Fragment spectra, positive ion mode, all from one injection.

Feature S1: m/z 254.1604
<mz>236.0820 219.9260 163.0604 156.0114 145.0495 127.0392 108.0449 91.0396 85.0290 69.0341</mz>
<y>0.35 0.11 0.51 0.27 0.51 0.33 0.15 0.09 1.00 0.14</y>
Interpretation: Ion C10H24NO6+, likely [M+NH4]+ of C10H20O6; structure open. Eluted at 75 s.

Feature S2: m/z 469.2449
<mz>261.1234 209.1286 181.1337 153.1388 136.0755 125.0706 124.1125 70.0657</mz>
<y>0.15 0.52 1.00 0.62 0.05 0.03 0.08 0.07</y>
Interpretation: Candidate ion formulas, none certain: C25H33N4O5+, score 0.35. Fragments with one fitting formula: 153.1388 C9H17N2+, 124.1125 C8H14N+, 70.0657 C4H8N+. Eluted at 67 s.

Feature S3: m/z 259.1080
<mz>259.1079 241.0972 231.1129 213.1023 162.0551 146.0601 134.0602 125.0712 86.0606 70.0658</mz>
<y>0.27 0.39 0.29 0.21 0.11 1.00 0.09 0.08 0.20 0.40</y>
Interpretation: Ion C14H15N2O3+, likely [M+H]+ of C14H14N2O3; structure open. Estimated probability 0.81. Eluted at 45 s.
Peak formulas, by exact mass: m/z 259.1079 C14H15N2O3+ (precursor); m/z 241.0972 C14H13N2O2+; m/z 231.1129 C13H15N2O2+; m/z 213.1023 C13H13N2O+; m/z 162.0551 C9H8NO2+; m/z 146.0601 C9H8NO+; m/z 134.0602 C8H8NO+; m/z 125.0712 C6H9N2O+; m/z 86.0606 C4H8NO+; m/z 70.0658 C4H8N+
Ranked candidates for C14H14N2O3 [M+H]+: O=C1NC(=Cc2ccc(O)cc2)C(=O)N2CCCC12 (in silico) 13%; O=C1C(=Cc2ccccc2)NC(=O)C2(O)CCCN12 3%; not listed 84%

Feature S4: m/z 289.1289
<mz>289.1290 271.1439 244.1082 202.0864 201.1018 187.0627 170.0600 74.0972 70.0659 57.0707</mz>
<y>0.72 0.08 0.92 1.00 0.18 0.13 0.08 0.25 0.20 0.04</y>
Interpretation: Tentative composition C14H17N4O3+. Estimated probability 0.51. Eluted at 58 s.
Peak formulas, by exact mass: m/z 289.1290 C14H17N4O3+ (precursor); m/z 244.1082 C13H14N3O2+; m/z 202.0864 C12H12NO2+; m/z 201.1018 C12H13N2O+; m/z 187.0627 C9H7N4O+; m/z 170.0600 C11H8NO+; m/z 74.0972 C4H12N+; m/z 70.0659 C4H8N+

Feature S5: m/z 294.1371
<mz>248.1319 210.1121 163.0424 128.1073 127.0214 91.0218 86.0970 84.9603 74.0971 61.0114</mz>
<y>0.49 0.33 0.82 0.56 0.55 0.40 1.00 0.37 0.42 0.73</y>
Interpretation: Ion C12H24NO5S+, likely [M+H]+ of C12H23NO5S; structure open. Estimated probability 0.88. Eluted at 57 s.
Peak formulas, by exact mass: m/z 248.1319 C11H22NO3S+; m/z 210.1121 C11H16NO3+; m/z 163.0424 C6H11O3S+; m/z 128.1073 C7H14NO+; m/z 127.0214 C6H7OS+; m/z 91.0218 C3H7OS+; m/z 86.0970 C5H12N+; m/z 74.0971 C4H12N+; m/z 61.0114 C2H5S+

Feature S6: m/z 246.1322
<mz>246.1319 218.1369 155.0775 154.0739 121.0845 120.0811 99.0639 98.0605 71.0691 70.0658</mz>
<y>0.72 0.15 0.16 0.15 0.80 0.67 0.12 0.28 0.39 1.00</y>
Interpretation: Composition C14H17N2O2+; not identified further. What was isolated is the M+1 isotope of that ion. Estimated probability 0.95. Eluted at 41 s.

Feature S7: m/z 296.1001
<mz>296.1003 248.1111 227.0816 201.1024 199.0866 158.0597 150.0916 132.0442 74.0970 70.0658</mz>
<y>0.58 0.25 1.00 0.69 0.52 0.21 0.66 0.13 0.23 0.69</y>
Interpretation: Fragments with one fitting formula: 150.0916 C9H12NO+, 74.0970 C4H12N+. Eluted at 74 s.

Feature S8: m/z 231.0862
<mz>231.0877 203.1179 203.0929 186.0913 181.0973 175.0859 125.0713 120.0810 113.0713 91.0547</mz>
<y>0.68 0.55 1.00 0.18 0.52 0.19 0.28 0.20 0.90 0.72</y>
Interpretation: Fragments with one fitting formula: 125.0713 C6H9N2O+, 120.0810 C8H10N+, 113.0713 C5H9N2O+, 91.0547 C7H7+. Eluted at 70 s.

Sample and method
Organism or sample type: Bacillus subtilis
Treatment: untreated control
Study: ChemProp2-Xenobiotic Metabolism
Keywords: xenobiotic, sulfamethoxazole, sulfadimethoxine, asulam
